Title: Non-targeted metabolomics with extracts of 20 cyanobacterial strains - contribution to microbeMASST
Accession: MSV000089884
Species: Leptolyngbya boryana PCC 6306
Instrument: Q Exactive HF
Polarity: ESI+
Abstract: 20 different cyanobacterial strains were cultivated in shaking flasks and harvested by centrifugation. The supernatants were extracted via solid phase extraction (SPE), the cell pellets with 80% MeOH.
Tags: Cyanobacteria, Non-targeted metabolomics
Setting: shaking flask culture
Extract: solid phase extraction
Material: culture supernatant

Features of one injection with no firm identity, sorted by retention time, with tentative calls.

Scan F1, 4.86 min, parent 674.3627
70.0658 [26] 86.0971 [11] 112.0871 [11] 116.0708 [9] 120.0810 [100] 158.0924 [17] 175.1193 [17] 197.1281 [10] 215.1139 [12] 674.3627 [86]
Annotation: Small ions: 120.0810 C8H10N+, 86.0971 C5H12N+, 70.0658 C4H8N+. Possible markers: 120.0810 (phenylalanine immonium), 70.0658 (proline immonium). Formula: undetermined. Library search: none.

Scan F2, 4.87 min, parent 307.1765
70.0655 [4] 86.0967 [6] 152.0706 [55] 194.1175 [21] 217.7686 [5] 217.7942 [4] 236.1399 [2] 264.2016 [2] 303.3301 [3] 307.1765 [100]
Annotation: Small ions: 152.0706 C8H10NO2+, 86.0967 C5H12N+, 70.0655 C4H8N+. Formula: undetermined. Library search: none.

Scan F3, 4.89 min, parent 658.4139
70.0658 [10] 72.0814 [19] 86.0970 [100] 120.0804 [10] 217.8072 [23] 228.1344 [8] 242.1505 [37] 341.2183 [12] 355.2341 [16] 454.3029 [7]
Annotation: Tentative composition C30H56N7O9+. Another ion of the same compound would help confirm this.
